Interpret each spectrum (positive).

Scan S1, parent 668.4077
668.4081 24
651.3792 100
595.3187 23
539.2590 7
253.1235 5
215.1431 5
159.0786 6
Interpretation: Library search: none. Candidate ion formulas, none certain: C41H54N3O5+ (score 0.27, explains 90%). Mass differences fit NH3 to 651.3792. Eluted at 5.4 min.

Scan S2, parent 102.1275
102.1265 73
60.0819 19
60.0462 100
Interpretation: C6H16N+; most likely C6H15N as [M+H]+. No structure assigned. Eluted at 5.5 min.

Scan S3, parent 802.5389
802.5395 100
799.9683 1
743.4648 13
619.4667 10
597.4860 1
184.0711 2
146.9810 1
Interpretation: Probably PC 36:5, C44H78NO8P, as [M+Na]+. Eluted at 5.5 min.
Fragment ions: 802.5395 C44H78NNaO8P+ precursor; 743.4648 C41H69NaO8P+ loss of C3H9N; 146.9810 C2H5NaO4P+

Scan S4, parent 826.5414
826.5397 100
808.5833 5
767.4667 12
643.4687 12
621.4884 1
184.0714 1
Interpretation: Tentative composition C46H78NNaO8P+. A better scan would help confirm this. Eluted at 5.5 min.

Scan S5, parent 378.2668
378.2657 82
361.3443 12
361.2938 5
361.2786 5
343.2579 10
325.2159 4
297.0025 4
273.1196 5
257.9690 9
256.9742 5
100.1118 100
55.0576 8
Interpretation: C22H36NO4+; most likely C22H35NO4 as [M+H]+. No structure assigned. A better scan would help confirm this. Eluted at 5.6 min.
Structure candidates for C22H35NO4 [M+H]+, most likely first: CCCCCCCCOC(=O)c1ccccc1C(=O)OCCN(CC)CC (0.11); not listed (0.89)
Fragment ions: 378.2657 C22H36NO4+ precursor; 325.2159 C22H29O2+ loss of 2 H2O + NH3; 100.1118 C6H14N+

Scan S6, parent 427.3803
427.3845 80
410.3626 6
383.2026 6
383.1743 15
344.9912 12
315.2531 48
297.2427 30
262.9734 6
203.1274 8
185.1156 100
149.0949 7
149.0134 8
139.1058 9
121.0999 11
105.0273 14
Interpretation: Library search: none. Candidate ion formulas, none certain: C26H51O4+ (score 0.83, explains 49%). If right, neutral C26H50O4, [M+H]+. If C26H51O4+: peaks explained: 315.2531 C18H35O4+, 297.2427 C18H33O3+, 203.1274 C10H19O4+, 185.1156 C10H17O3+, 149.0949 C10H13O+, 121.0999 C9H13+. Eluted at 5.6 min.

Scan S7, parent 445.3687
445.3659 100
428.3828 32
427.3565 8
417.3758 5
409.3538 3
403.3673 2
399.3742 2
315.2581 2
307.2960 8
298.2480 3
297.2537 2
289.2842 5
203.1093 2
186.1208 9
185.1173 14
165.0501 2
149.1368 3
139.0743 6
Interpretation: Tentative composition C29H49O3+. A better scan would help confirm this. Eluted at 5.6 min.

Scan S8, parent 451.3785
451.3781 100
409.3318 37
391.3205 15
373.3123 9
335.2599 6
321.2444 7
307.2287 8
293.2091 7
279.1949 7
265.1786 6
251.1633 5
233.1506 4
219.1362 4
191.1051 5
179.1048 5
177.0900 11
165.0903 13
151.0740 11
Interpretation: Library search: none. Candidate ion formulas, none certain: C28H51O4+ (score 0.62, explains 73%). If right, neutral C28H50O4, [M+H]+. If C28H51O4+: assigned ions: 409.3318 C25H45O4+, 391.3205 C25H43O3+, 293.2091 C18H29O3+, 279.1949 C17H27O3+, 265.1786 C16H25O3+, 251.1633 C15H23O3+, 219.1362 C14H19O2+, 191.1051 C12H15O2+, 179.1048 C11H15O2+, 177.0900 C11H13O2+, 165.0903 C10H13O2+, 151.0740 C9H11O2+. Eluted at 5.6 min.

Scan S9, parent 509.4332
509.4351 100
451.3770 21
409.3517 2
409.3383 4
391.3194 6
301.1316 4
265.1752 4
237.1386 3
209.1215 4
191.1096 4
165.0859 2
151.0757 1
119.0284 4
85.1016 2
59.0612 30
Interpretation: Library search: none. Candidate ion formulas, none certain: C30H57N2O4+ (score 0.62, explains 67%). If right, neutral C30H56N2O4, [M+H]+. If C30H57N2O4+: assigned ions: 451.3770 C28H51O4+, 409.3383 C24H45N2O3+, 391.3194 C25H43O3+, 165.0859 C5H13N2O4+, 151.0757 C9H11O2+, 85.1016 C6H13+, 59.0612 C2H7N2+. Eluted at 5.6 min.

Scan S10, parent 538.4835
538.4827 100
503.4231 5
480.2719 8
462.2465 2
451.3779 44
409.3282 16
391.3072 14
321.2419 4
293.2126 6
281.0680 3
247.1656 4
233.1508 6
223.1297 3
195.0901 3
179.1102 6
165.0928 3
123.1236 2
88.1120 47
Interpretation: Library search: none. Candidate ion formulas, none certain: C33H64NO4+ (score 0.49, explains 50%). Small ions: 88.1120 C5H14N+. Eluted at 5.6 min.

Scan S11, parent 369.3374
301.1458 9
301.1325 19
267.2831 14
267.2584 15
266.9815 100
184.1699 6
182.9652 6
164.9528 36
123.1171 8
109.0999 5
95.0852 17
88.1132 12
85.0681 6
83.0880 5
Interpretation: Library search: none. No formula scored well. Small ions: 123.1171 C9H15+, 95.0852 C7H11+. Eluted at 5.6 min.

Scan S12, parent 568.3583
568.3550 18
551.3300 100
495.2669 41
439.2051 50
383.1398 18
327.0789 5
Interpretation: C34H51NO4P+; most likely C34H47O4P as [M+NH4]+. No structure assigned. Eluted at 5.6 min.
Structure candidates for C34H47O4P [M+NH4]+, most likely first: bis(2,4-ditert-butylphenyl) phenyl phosphate, CC(C)(C)c1ccc(OP(=O)(Oc2ccccc2)Oc2ccc(C(C)(C)C)cc2C(C)(C)C)c(C(C)(C)C)c1 (0.22); CC(C)(C)c1ccc(OP(=O)(Oc2ccc(C(C)(C)C)cc2)Oc2ccc(C(C)(C)C)cc2C(C)(C)C)cc1 (in silico) (0.12); not listed (0.66)
Fragment ions: 568.3550 C34H51NO4P+ precursor; 551.3300 C34H48O4P+ loss of NH3; 495.2669 C30H40O4P+ loss of C4H11N; 439.2051 C26H32O4P+; 383.1398 C22H24O4P+; 327.0789 C18H16O4P+

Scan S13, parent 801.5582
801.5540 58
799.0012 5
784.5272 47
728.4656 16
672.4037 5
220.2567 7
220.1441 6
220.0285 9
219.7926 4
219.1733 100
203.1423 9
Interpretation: Tentatively Irganox 3114, CC(C)(C)c1cc(Cn2c(=O)n(Cc3cc(C(C)(C)C)c(O)c(C(C)(C)C)c3)c(=O)n(Cc3cc(C(C)(C)C)c(O)c(C(C)(C)C)c3)c2=O)cc(C(C)(C)C)c1O (C48H69N3O6, [M+NH4]+). Class: Benzene and substituted derivatives. Eluted at 5.7 min.
Structure candidates for C48H69N3O6 [M+NH4]+, most likely first: Irganox 3114, CC(C)(C)c1cc(Cn2c(=O)n(Cc3cc(C(C)(C)C)c(O)c(C(C)(C)C)c3)c(=O)n(Cc3cc(C(C)(C)C)c(O)c(C(C)(C)C)c3)c2=O)cc(C(C)(C)C)c1O (0.66); not listed (0.34)
Fragment ions: 801.5540 C48H73N4O6+ precursor; 784.5272 C48H70N3O6+ loss of NH3; 728.4656 C44H62N3O6+ loss of C4H11N; 672.4037 C40H54N3O6+; 220.1441 C12H18N3O+; 219.1733 C15H23O+; 203.1423 C14H19O+

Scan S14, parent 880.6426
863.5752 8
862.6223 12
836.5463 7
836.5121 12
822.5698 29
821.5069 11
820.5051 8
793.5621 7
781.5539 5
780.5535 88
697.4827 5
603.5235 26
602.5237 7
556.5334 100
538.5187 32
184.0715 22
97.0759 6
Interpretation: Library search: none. No formula scored well. Mass differences fit H2O to 862.6223, C12H20O10 to 556.5334. Small ions: 97.0759 C5H9N2+. Eluted at 5.7 min.

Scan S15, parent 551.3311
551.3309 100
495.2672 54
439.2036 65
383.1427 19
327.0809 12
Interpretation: Tentatively bis(2,4-ditert-butylphenyl) phenyl phosphate, CC(C)(C)c1ccc(OP(=O)(Oc2ccccc2)Oc2ccc(C(C)(C)C)cc2C(C)(C)C)c(C(C)(C)C)c1 (C34H47O4P, [M+H]+). Class: Organic phosphoric acids and derivatives. Eluted at 5.7 min.
Structure candidates for C34H47O4P [M+H]+, most likely first: bis(2,4-ditert-butylphenyl) phenyl phosphate, CC(C)(C)c1ccc(OP(=O)(Oc2ccccc2)Oc2ccc(C(C)(C)C)cc2C(C)(C)C)c(C(C)(C)C)c1 (0.55); not listed (0.45)
Fragment ions: 551.3309 C34H48O4P+ precursor; 495.2672 C30H40O4P+ loss of C4H8; 439.2036 C26H32O4P+; 383.1427 C22H24O4P+

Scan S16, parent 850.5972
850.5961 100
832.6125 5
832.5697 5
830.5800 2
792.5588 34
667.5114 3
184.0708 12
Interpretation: Tentative composition C48H85NO9P+. A better scan would help confirm this. Eluted at 5.7 min.
Fragment ions: 850.5961 C48H85NO9P+ precursor; 792.5588 C46H81O8P+•

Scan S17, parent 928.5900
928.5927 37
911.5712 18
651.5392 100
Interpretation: Tentatively the lipid PI 40:6 (C49H83O13P, [M+NH4]+). Eluted at 6.0 min.
Fragment ions: 928.5927 C49H87NO13P+ precursor; 651.5392 C36H75O9+

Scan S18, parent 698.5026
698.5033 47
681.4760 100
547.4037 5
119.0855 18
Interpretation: Tentative composition C42H68NO7+. Eluted at 6.2 min.
Structure candidates for C42H64O7 [M+NH4]+, most likely first: CCCCCCCCCCCCCCCCCC(=O)OCC(O)C1OC(c2ccc(C)c(C)c2)OC2COC(c3ccc(C)c(C)c3)OC21 (0.14); not listed (0.86)
Fragment ions: 698.5033 C42H68NO7+ precursor; 681.4760 C42H65O7+ loss of NH3; 119.0855 C9H11+

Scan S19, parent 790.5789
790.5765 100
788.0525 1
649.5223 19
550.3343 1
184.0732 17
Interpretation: Probably PC O-38:7, C46H80NO7P, as [M+H]+. Eluted at 6.5 min.
Fragment ions: 790.5765 C46H81NO7P+ precursor; 649.5223 C43H69O4+; 184.0732 C5H15NO4P+

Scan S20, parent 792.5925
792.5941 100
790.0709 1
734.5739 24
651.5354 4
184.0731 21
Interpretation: Tentative composition C46H83NO7P+. Class: Glycerophospholipids. Eluted at 6.6 min.
Fragment ions: 792.5941 C46H83NO7P+ precursor; 184.0731 C5H15NO4P+

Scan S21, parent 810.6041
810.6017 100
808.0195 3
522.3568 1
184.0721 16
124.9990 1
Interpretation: C46H85NO8P+; most likely C46H84NO8P as [M+H]+. No structure assigned. Class: Glycerophospholipids. Eluted at 6.6 min.
Fragment ions: 810.6017 C46H85NO8P+ precursor; 522.3568 C26H53NO7P+; 184.0721 C5H15NO4P+; 124.9990 C2H6O4P+

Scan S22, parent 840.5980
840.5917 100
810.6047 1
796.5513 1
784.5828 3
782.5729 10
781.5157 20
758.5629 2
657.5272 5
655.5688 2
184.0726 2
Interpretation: Tentatively the lipid PC O-40:7 (C48H84NO7P, [M+Na]+). Another ion of the same compound would help confirm this. Eluted at 6.6 min.
Fragment ions: 840.5917 C48H84NNaO7P+ precursor; 781.5157 C45H75NaO7P+ loss of C3H9N

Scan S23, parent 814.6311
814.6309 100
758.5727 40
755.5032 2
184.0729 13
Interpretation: Tentative composition C46H89NO8P+. Eluted at 6.6 min.
Fragment ions: 814.6309 C46H89NO8P+ precursor; 758.5727 C42H81NO8P+ loss of C4H8; 184.0729 C5H15NO4P+

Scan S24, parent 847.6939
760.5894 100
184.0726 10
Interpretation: Tentative composition C47H96N2O8P+. A better scan would help confirm this. Eluted at 6.7 min.

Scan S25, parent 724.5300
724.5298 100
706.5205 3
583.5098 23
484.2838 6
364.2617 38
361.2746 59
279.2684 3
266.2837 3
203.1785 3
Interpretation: Tentatively the lipid PE O-36:5 (C41H74NO7P, [M+H]+). Eluted at 6.7 min.
Fragment ions: 724.5298 C41H75NO7P+ precursor; 706.5205 C41H73NO6P+ loss of H2O; 583.5098 C39H67O3+; 484.2838 C25H43NO6P+; 361.2746 C23H37O3+; 279.2684 C19H35O+; 266.2837 C18H36N+; 203.1785 C15H23+

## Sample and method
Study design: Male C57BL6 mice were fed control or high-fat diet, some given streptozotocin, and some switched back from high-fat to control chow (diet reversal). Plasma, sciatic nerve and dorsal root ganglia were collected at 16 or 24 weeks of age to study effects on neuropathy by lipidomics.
Run type: pooled QC
Title: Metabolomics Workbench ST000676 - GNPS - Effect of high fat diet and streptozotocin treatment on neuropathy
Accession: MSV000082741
